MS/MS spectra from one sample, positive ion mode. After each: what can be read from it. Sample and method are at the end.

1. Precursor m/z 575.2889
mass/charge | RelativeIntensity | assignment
70.0653 | 256 | C4H8N+
120.0811 | 240 | C8H10N+
155.0846 | 59 | C12H11+
157.0638 | 57 | C11H9O+
183.1485 | 85 | C10H19N2O+
198.1211 | 73 | 
199.1202 | 57 | C8H15N4O2+
212.1390 | 57 | C10H18N3O2+
215.1389 | 60 | C10H19N2O3+
216.0965 | 214 | 
217.1339 | 662 | C13H17N2O+
218.1316 | 84 | 
223.1495 | 66 | 
226.1220 | 299 | C15H16NO+
229.1573 | 71 | 
231.0915 | 66 | 
234.1130 | 132 | C13H16NO3+
244.1297 | 116 | C10H18N3O4+
245.1266 | 404 | 
246.1364 | 75 | 
261.1175 | 71 | 
286.1779 | 80 | 
313.1654 | 105 | 
317.1508 | 62 | 
323.1713 | 215 | 
328.2224 | 60 | 
331.1619 | 432 | 
331.3013 | 60 | 
332.1572 | 109 | 
350.2104 | 137 | 
411.1911 | 62 | 
428.2150 | 1000 | 
429.2222 | 155 | 
447.2536 | 148 | 
470.2230 | 66 | 
530.2990 | 101 | 
Call: Tentatively NC(=O)CCC(NC(=O)C1CCCN1C(=O)C1CCCN1C(=O)C(N)Cc1ccccc1)C(=O)NC(CO)C(=O)O or a related isomer (C27H38N6O8, [M+H]+). Class: Polypeptides. A better scan would help confirm this. Retention time: 135 s.
Possible structures for C27H38N6O8 [M+H]+ (probability): NC(=O)CCC(NC(=O)C1CCCN1C(=O)C1CCCN1C(=O)C(N)Cc1ccccc1)C(=O)NC(CO)C(=O)O, p=0.64; not listed, p=0.36

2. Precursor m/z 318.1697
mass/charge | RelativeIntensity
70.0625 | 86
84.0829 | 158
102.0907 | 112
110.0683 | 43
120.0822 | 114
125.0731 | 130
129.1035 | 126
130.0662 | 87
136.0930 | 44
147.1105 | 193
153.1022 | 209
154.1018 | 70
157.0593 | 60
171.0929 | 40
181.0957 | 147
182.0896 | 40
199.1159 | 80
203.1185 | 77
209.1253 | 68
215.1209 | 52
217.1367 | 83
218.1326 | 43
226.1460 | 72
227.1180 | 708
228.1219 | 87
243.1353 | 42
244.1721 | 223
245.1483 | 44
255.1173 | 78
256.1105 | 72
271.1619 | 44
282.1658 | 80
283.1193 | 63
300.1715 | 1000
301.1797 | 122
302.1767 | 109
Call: Best ion formula, uncertain: C18H24NO4+. A better scan would help confirm this. Some main peaks are unassigned, so the spectrum may be mixed. Retention time: 133 s.

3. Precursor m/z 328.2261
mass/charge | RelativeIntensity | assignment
70.0638 | 207 | C4H8N+
71.0834 | 33 | 
72.0810 | 31 | 
84.0444 | 30 | 
86.0948 | 90 | C5H12N+
98.0589 | 29 | 
116.0700 | 41 | C5H10NO2+
117.0720 | 32 | 
139.1189 | 29 | 
146.0212 | 71 | C3H4N3O4+ (loss of C13H26)
168.0779 | 32 | 
169.1331 | 92 | C9H17N2O+ (loss of C7H13NO3)
173.0474 | 45 | 
181.0977 | 35 | 
183.1532 | 117 | 
185.0805 | 41 | C9H13O4+ (loss of C7H17N3)
190.0299 | 90 | 
192.0467 | 28 | 
197.1331 | 60 | C15H17+ (loss of CH13N3O4)
199.0979 | 28 | 
208.1112 | 32 | 
211.1485 | 32 | 
213.1261 | 191 | C15H17O+ (loss of CH13N3O3)
215.1379 | 458 | C10H19N2O3+ (loss of C6H11NO)
216.1475 | 31 | 
217.1404 | 32 | 
227.0992 | 27 | 
229.0629 | 41 | 
229.1543 | 1000 | C11H21N2O3+ (loss of C5H9NO)
230.1575 | 123 | 
244.1701 | 29 | 
253.0617 | 29 | 
276.1810 | 32 | 
309.2209 | 28 | 
322.0047 | 32 | 
322.1740 | 40 | 
Call: Best ion formula, uncertain: C16H30N3O4+. A better scan would help confirm this. Retention time: 133 s.
Possible structures for C16H29N3O4 [M+H]+ (probability): Diprotin B, CC(C)CC(NC(=O)C1CCCN1C(=O)C(N)C(C)C)C(=O)O, p=0.14; CCC(C)C(NC(=O)C1CCCN1C(=O)C(N)C(C)C)C(=O)O, p=0.14; Ile-Pro-Val, CCC(C)C(N)C(=O)N1CCCC1C(=O)NC(C(=O)O)C(C)C, p=0.07; not listed, p=0.65

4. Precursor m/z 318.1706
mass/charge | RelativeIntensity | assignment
70.0654 | 208 | C4H8N+
81.0679 | 56 | 
84.0787 | 154 | 
86.0843 | 56 | 
115.0396 | 70 | C5H7O3+
120.0801 | 146 | C8H10N+ (loss of C10H14O4)
125.0739 | 275 | 
129.0904 | 80 | C7H13O2+ (loss of C11H11NO2)
135.0911 | 85 | 
136.0685 | 59 | 
141.9904 | 70 | 
147.1157 | 247 | C11H15+ (loss of C7H9NO4)
153.0994 | 183 | 
154.1089 | 85 | 
156.0864 | 59 | 
158.0850 | 56 | 
164.0695 | 56 | C9H10NO2+ (loss of C9H14O2)
167.0795 | 75 | 
170.0599 | 61 | C11H8NO+ (loss of C7H16O3)
173.0927 | 59 | 
177.0956 | 85 | 
181.0995 | 241 | C14H13+ (loss of C4H11NO4)
183.0916 | 56 | 
187.1138 | 73 | C13H15O+ (loss of C5H9NO3)
199.1238 | 66 | 
200.1246 | 58 | 
217.1365 | 117 | 
226.1493 | 110 | 
227.1178 | 580 | 
228.1228 | 207 | 
244.1682 | 190 | C16H22NO+ (loss of C2H2O3)
255.1118 | 108 | 
283.1491 | 85 | 
300.1709 | 1000 | 
301.1676 | 349 | 
302.1611 | 71 | 
Call: Best ion formula, uncertain: C18H24NO4+. A better scan would help confirm this. Retention time: 129 s.

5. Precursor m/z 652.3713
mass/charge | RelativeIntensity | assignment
86.0936 | 23 | 
180.1110 | 23 | 
181.1005 | 21 | 
183.1468 | 25 | 
195.1157 | 76 | C15H15+
198.1199 | 23 | 
207.1044 | 27 | 
208.1080 | 145 | C10H14N3O2+
209.1013 | 64 | 
211.1414 | 46 | C6H19N4O4+
217.1211 | 218 | 
218.1267 | 32 | 
226.1228 | 57 | C15H16NO+
229.1487 | 23 | 
244.1387 | 23 | 
276.1670 | 55 | C10H22N5O4+
296.1631 | 22 | 
309.1983 | 22 | 
314.1723 | 1000 | 
315.1696 | 157 | 
321.1844 | 91 | 
322.1793 | 86 | 
323.1783 | 35 | 
339.2023 | 177 | 
340.2055 | 25 | 
391.2344 | 59 | 
419.2284 | 22 | 
427.2589 | 28 | 
436.2580 | 74 | 
533.3104 | 22 | 
634.3584 | 77 | C30H48N7O8+ (loss of H2O)
635.3550 | 37 | 
Call: C30H50N7O9+; most likely C30H49N7O9 as [M+H]+. No structure assigned. Retention time: 131 s.
Possible structures for C30H49N7O9 [M+H]+ (probability): CC(C)CC(NC(=O)C1CCCN1C(=O)C(N)CCC(N)=O)C(=O)N1CCCC1C(=O)N1CCCC1C(=O)NC(C(=O)O)C(C)O (in silico), p=0.13; not listed, p=0.87

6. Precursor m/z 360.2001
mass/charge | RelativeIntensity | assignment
70.0646 | 218 | C4H8N+
86.0961 | 69 | C5H12N+
104.0514 | 142 | C4H10NS+
115.9986 | 66 | C3H2NO4+
130.1055 | 86 | 
139.0889 | 69 | 
153.0986 | 64 | 
156.0863 | 74 | 
159.0708 | 78 | 
167.1537 | 96 | C10H19N2+ (loss of C6H11NO4S)
168.0696 | 69 | C5H14NO3S+ (loss of C11H16N2O)
181.0910 | 103 | C7H17O3S+ (loss of C9H13N3O)
183.1500 | 76 | C10H19N2O+ (loss of C6H11NO3S)
185.1153 | 76 | 
188.1018 | 93 | C7H14N3O3+ (loss of C9H16OS)
197.1243 | 71 | 
201.1183 | 76 | 
204.1299 | 71 | 
208.1014 | 74 | C8H18NO3S+ (loss of C8H12N2O)
226.1206 | 132 | 
229.1556 | 1000 | C11H21N2O3+ (loss of C5H9NOS)
230.1622 | 100 | 
235.2591 | 91 | 
244.1328 | 78 | C15H18NO2+ (loss of CH12N2O2S)
247.1118 | 103 | C10H19N2O3S+ (loss of C6H11NO)
263.1402 | 132 | 
265.1084 | 74 | 
267.1360 | 71 | 
269.1505 | 71 | 
271.1349 | 69 | C14H23O3S+ (loss of C2H7N3O)
289.1579 | 76 | C13H25N2O3S+ (loss of C3H5NO)
305.1545 | 71 | C13H25N2O4S+ (loss of C3H5N)
309.1761 | 66 | 
318.1959 | 71 | 
353.2201 | 113 | 
357.2325 | 69 | 
Call: Best ion formula, uncertain: C16H30N3O4S+. A better scan would help confirm this. Retention time: 136 s.
Possible structures for C16H29N3O4S [M+H]+ (probability): Met-Pro-Ile, CCC(C)C(NC(=O)C1CCCN1C(=O)C(N)CCSC)C(=O)O, p=0.24; Met-Pro-Leu, CSCCC(N)C(=O)N1CCCC1C(=O)NC(CC(C)C)C(=O)O, p=0.07; CSCCC(N)C(=O)NCC1CCC(C(=O)NC(C)C(=O)O)CC1, p=0.03; CSCCC(N)C(=O)N1CCC(C(=O)NC(C(=O)O)C(C)C)CC1, p=0.03; not listed, p=0.63

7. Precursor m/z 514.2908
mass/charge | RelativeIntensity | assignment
70.0672 | 103 | 
102.0563 | 41 | C4H8NO2+
127.0876 | 67 | C6H11N2O+
132.0998 | 49 | 
155.0825 | 395 | C7H11N2O2+
159.0756 | 89 | C6H11N2O3+
169.1337 | 191 | C9H17N2O+
183.0848 | 59 | 
187.0739 | 209 | 
188.0785 | 37 | 
197.1310 | 286 | C15H17+
229.1544 | 88 | C11H21N2O3+
243.1352 | 375 | 
244.1368 | 79 | 
246.1094 | 40 | C9H16N3O5+
254.1457 | 125 | C7H20N5O5+
255.1518 | 40 | 
256.1291 | 173 | C11H18N3O4+
261.1468 | 66 | 
284.1265 | 799 | C12H18N3O5+
285.1292 | 108 | 
286.1356 | 47 | C7H20N5O7+
302.1356 | 148 | C12H20N3O6+
303.1427 | 56 | C14H23O7+
318.1703 | 175 | C18H24NO4+ (loss of C5H16N4O4)
319.1715 | 41 | 
355.1967 | 52 | C16H27N4O5+ (loss of C7H13NO3)
356.2011 | 33 | 
369.2073 | 81 | 
383.1958 | 104 | 
384.2034 | 35 | 
397.2262 | 57 | 
401.2058 | 54 | 
415.2200 | 1000 | C18H31N4O7+ (loss of C5H9NO)
416.2246 | 135 | 
514.2877 | 50 | C23H40N5O8+ precursor
Call: C23H40N5O8+; most likely C23H39N5O8 as [M+H]+. No structure assigned. A better scan would help confirm this. Retention time: 137 s.

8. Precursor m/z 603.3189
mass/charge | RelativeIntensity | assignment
136.0758 | 61 | C8H10NO+
147.0767 | 114 | C5H11N2O3+
169.1348 | 96 | C9H17N2O+
197.1306 | 144 | 
227.1029 | 40 | 
233.1308 | 53 | 
244.1313 | 1000 | 
245.1346 | 80 | 
261.1242 | 44 | C14H17N2O3+
360.1914 | 50 | 
407.1948 | 77 | 
504.2419 | 41 | C24H34N5O7+ (loss of C5H9NO)
603.3157 | 51 | C29H43N6O8+ precursor
Call: [M+H]+ of C29H42N6O8; probably CC(C)C(N)C(=O)N1CCCC1C(=O)NC(Cc1ccc(O)cc1)C(=O)N1CCCC1C(=O)NC(CCC(N)=O)C(=O)O or a near isomer. Class: Polypeptides. Retention time: 129 s.
Possible structures for C29H42N6O8 [M+H]+ (probability): CC(C)C(N)C(=O)N1CCCC1C(=O)NC(Cc1ccc(O)cc1)C(=O)N1CCCC1C(=O)NC(CCC(N)=O)C(=O)O, p=0.77; not listed, p=0.23

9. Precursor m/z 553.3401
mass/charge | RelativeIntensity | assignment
70.0653 | 22 | 
147.0774 | 140 | C5H11N2O3+
169.1356 | 22 | 
183.1495 | 100 | C10H19N2O+
211.1447 | 182 | C11H19N2O2+
227.1042 | 41 | 
244.1315 | 1000 | 
245.1334 | 79 | 
310.2115 | 32 | 
343.1995 | 22 | 
553.3350 | 25 | C26H45N6O7+ precursor
Call: Tentatively CC(C)CC(N)C(=O)N1CCCC1C(=O)NC(C(=O)N1CCCC1C(=O)NC(CCC(N)=O)C(=O)O)C(C)C or a related isomer (C26H44N6O7, [M+H]+). Retention time: 137 s.
Possible structures for C26H44N6O7 [M+H]+ (probability): CC(C)CC(N)C(=O)N1CCCC1C(=O)NC(C(=O)N1CCCC1C(=O)NC(CCC(N)=O)C(=O)O)C(C)C, p=0.54; CCC(C)C(N)C(=O)N1CCCC1C(=O)NC(C(=O)N1CCCC1C(=O)NC(CCC(N)=O)C(=O)O)C(C)C (in silico), p=0.07; not listed, p=0.39

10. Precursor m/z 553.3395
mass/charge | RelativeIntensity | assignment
70.0653 | 25 | 
130.0484 | 34 | 
147.0770 | 157 | C5H11N2O3+
183.1497 | 119 | C10H19N2O+
211.1451 | 223 | C11H19N2O2+
212.1455 | 27 | 
227.1045 | 42 | 
244.1315 | 1000 | 
245.1337 | 91 | 
310.2142 | 43 | 
343.1973 | 33 | 
553.3368 | 27 | C26H45N6O7+ precursor
Call: Tentatively CC(C)CC(N)C(=O)N1CCCC1C(=O)NC(C(=O)N1CCCC1C(=O)NC(CCC(N)=O)C(=O)O)C(C)C or a related isomer (C26H44N6O7, [M+H]+). Retention time: 135 s.
Possible structures for C26H44N6O7 [M+H]+ (probability): CC(C)CC(N)C(=O)N1CCCC1C(=O)NC(C(=O)N1CCCC1C(=O)NC(CCC(N)=O)C(=O)O)C(C)C, p=0.54; CCC(C)C(N)C(=O)N1CCCC1C(=O)NC(C(=O)N1CCCC1C(=O)NC(CCC(N)=O)C(=O)O)C(C)C (in silico), p=0.07; not listed, p=0.39

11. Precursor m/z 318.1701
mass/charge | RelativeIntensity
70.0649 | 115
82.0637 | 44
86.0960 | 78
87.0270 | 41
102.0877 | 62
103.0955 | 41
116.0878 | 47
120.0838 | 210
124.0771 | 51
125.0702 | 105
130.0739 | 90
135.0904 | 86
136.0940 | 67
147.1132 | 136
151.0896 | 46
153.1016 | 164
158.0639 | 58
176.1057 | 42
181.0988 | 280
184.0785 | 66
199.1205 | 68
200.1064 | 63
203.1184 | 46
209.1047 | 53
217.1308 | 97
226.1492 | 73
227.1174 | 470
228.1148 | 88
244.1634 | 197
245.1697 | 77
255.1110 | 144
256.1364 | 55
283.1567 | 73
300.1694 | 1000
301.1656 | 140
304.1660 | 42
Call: Best ion formula, uncertain: C18H24NO4+. A better scan would help confirm this. Some main peaks are unassigned, so the spectrum may be mixed. Retention time: 131 s.

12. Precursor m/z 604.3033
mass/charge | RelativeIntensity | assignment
116.0719 | 182 | C5H10NO2+
136.0760 | 374 | C8H10NO+
137.0793 | 49 | 
169.1344 | 646 | C9H17N2O+
170.1374 | 68 | 
197.1301 | 534 | 
198.1353 | 57 | 
201.1247 | 85 | C9H17N2O3+
227.1026 | 989 | C10H15N2O4+
228.1055 | 70 | 
229.1184 | 164 | C10H17N2O4+
233.1286 | 643 | C13H17N2O2+
234.1335 | 149 | 
245.1141 | 184 | C10H17N2O5+
261.1246 | 1000 | 
262.1294 | 178 | 
293.1155 | 74 | 
298.1732 | 59 | 
314.1855 | 41 | 
315.1724 | 60 | 
326.1722 | 923 | 
327.1725 | 145 | 
328.1734 | 42 | 
332.1972 | 42 | 
342.1868 | 77 | C12H28N3O8+
344.1816 | 35 | 
360.1914 | 511 | 
361.1934 | 108 | 
390.1690 | 44 | C19H24N3O6+
441.2358 | 337 | 
442.2387 | 62 | 
461.2387 | 258 | 
489.2343 | 569 | C24H33N4O7+ (loss of C5H9NO2)
490.2358 | 224 | 
491.2425 | 49 | C25H35N2O8+ (loss of C4H7N3O)
604.2999 | 130 | C29H42N5O9+ precursor
Call: Tentatively beta-casochemotide-1, CC(C)C(NC(=O)C1CCCN1C(=O)C(N)Cc1ccc(O)cc1)C(=O)NC(CCC(=O)O)C(=O)N1CCCC1C(=O)O or a related isomer (C29H41N5O9, [M+H]+). A better scan would help confirm this. Retention time: 139 s.
Possible structures for C29H41N5O9 [M+H]+ (probability): beta-casochemotide-1, CC(C)C(NC(=O)C1CCCN1C(=O)C(N)Cc1ccc(O)cc1)C(=O)NC(CCC(=O)O)C(=O)N1CCCC1C(=O)O, p=0.37; not listed, p=0.63

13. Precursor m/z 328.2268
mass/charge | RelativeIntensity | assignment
70.0648 | 146 | C4H8N+
72.0778 | 27 | 
86.0983 | 36 | 
98.0590 | 28 | 
116.0674 | 54 | 
167.1538 | 21 | 
169.1328 | 64 | C9H17N2O+ (loss of C7H13NO3)
172.0485 | 40 | 
175.0802 | 22 | 
183.1494 | 57 | C10H19N2O+ (loss of C6H11NO3)
185.1935 | 25 | 
187.0892 | 22 | 
191.0419 | 27 | 
195.1160 | 21 | 
211.1410 | 22 | 
213.1187 | 25 | 
215.1407 | 1000 | 
216.1458 | 120 | 
229.1546 | 405 | C11H21N2O3+ (loss of C5H9NO)
230.1614 | 59 | 
252.1393 | 21 | 
272.1478 | 21 | 
285.0648 | 24 | 
299.1056 | 21 | 
322.1794 | 21 | 
Call: Tentatively Ile-Pro-Val, CCC(C)C(N)C(=O)N1CCCC1C(=O)NC(C(=O)O)C(C)C or a related isomer (C16H29N3O4, [M+H]+). A better scan would help confirm this. Retention time: 137 s.
Possible structures for C16H29N3O4 [M+H]+ (probability): Ile-Pro-Val, CCC(C)C(N)C(=O)N1CCCC1C(=O)NC(C(=O)O)C(C)C, p=0.22; Leu-Pro-Val, CC(C)CC(N)C(=O)N1CCCC1C(=O)NC(C(=O)O)C(C)C, p=0.10; not listed, p=0.68

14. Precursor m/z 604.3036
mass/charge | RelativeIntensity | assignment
70.0661 | 219 | C4H8N+
114.0844 | 86 | 
116.0732 | 88 | 
136.0765 | 310 | C8H10NO+
169.1390 | 452 | 
197.1310 | 543 | C15H17+
215.0948 | 96 | 
227.1023 | 1000 | C10H15N2O4+
233.1311 | 892 | 
234.1283 | 197 | C17H16N+
244.1308 | 968 | 
245.1126 | 342 | C10H17N2O5+
261.1249 | 767 | 
262.1139 | 152 | C8H16N5O5+
298.1866 | 91 | 
306.1017 | 88 | 
309.1608 | 86 | 
314.1780 | 135 | 
326.1728 | 774 | 
327.1772 | 138 | 
332.1715 | 108 | 
342.1822 | 130 | C19H24N3O3+
344.1896 | 147 | 
351.1865 | 108 | C13H27N4O7+
360.1952 | 754 | 
361.1865 | 123 | 
397.2049 | 101 | 
419.1725 | 118 | 
423.2315 | 103 | 
427.2168 | 91 | 
441.2306 | 322 | 
461.2372 | 211 | C23H33N4O6+ (loss of C6H9NO3)
489.2317 | 676 | C24H33N4O7+ (loss of C5H9NO2)
490.2320 | 253 | 
568.0936 | 93 | 
604.3030 | 128 | C29H42N5O9+ precursor
Call: C29H42N5O9+; most likely C29H41N5O9 as [M+H]+. No structure assigned. Class: Polypeptides. A better scan would help confirm this. Retention time: 136 s.
Possible structures for C29H41N5O9 [M+H]+ (probability): beta-casochemotide-1, CC(C)C(NC(=O)C1CCCN1C(=O)C(N)Cc1ccc(O)cc1)C(=O)NC(CCC(=O)O)C(=O)N1CCCC1C(=O)O, p=0.37; not listed, p=0.63

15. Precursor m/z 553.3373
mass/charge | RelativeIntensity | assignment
147.0770 | 161 | C5H11N2O3+
148.0820 | 22 | 
169.1307 | 23 | 
183.1523 | 103 | 
211.1439 | 203 | C11H19N2O2+
212.1446 | 29 | 
227.1001 | 57 | 
229.1551 | 42 | C11H21N2O3+
244.1300 | 1000 | C10H18N3O4+
245.1328 | 120 | 
310.2139 | 43 | 
343.1977 | 37 | 
Call: Tentatively CC(C)CC(N)C(=O)N1CCCC1C(=O)NC(C(=O)N1CCCC1C(=O)NC(CCC(N)=O)C(=O)O)C(C)C or a related isomer (C26H44N6O7, [M+H]+). Retention time: 133 s.
Possible structures for C26H44N6O7 [M+H]+ (probability): CC(C)CC(N)C(=O)N1CCCC1C(=O)NC(C(=O)N1CCCC1C(=O)NC(CCC(N)=O)C(=O)O)C(C)C, p=0.54; CCC(C)C(N)C(=O)N1CCCC1C(=O)NC(C(=O)N1CCCC1C(=O)NC(CCC(N)=O)C(=O)O)C(C)C (in silico), p=0.07; not listed, p=0.39

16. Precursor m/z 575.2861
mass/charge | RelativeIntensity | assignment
84.0444 | 91 | C4H6NO+
106.0678 | 108 | 
115.0848 | 167 | 
120.0797 | 132 | C8H10N+
155.0846 | 153 | C12H11+
161.0707 | 91 | C9H9N2O+
169.1267 | 175 | 
181.1003 | 94 | C14H13+
198.1222 | 196 | 
213.0947 | 105 | 
215.1334 | 105 | 
216.1342 | 151 | C9H18N3O3+
217.1322 | 973 | C13H17N2O+
225.1440 | 99 | 
226.1210 | 731 | 
229.1579 | 129 | C16H21O+
230.1124 | 223 | C9H16N3O4+
231.1085 | 277 | C8H15N4O4+
234.1119 | 164 | C13H16NO3+
244.1285 | 151 | C10H18N3O4+
245.1283 | 1000 | C14H17N2O2+
275.1017 | 110 | 
299.0723 | 97 | 
313.1339 | 105 | 
315.1310 | 156 | 
323.1662 | 137 | 
331.1623 | 871 | 
332.1664 | 175 | 
350.1243 | 126 | C17H20NO7+
357.2326 | 102 | 
376.1909 | 108 | 
411.1853 | 124 | 
428.2149 | 871 | 
429.2121 | 164 | 
442.2510 | 105 | C21H36N3O7+ (loss of C6H3N3O)
557.4337 | 105 | 
Call: Tentatively NC(=O)CCC(NC(=O)C1CCCN1C(=O)C1CCCN1C(=O)C(N)Cc1ccccc1)C(=O)NC(CO)C(=O)O or a related isomer (C27H38N6O8, [M+H]+). Class: Polypeptides. A better scan would help confirm this. Retention time: 127 s.
Possible structures for C27H38N6O8 [M+H]+ (probability): NC(=O)CCC(NC(=O)C1CCCN1C(=O)C1CCCN1C(=O)C(N)Cc1ccccc1)C(=O)NC(CO)C(=O)O, p=0.63; not listed, p=0.37

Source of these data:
Sample origin: Pseudomonas aeruginosa
Acquired on: microTOF LC
Preparation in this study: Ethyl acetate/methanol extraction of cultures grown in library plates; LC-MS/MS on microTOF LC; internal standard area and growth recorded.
Extract: ethyl acetate/methanol
Genotype: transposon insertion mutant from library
Strain: PA14
Data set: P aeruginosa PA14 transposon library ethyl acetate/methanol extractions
Keywords: proteomics
Accession: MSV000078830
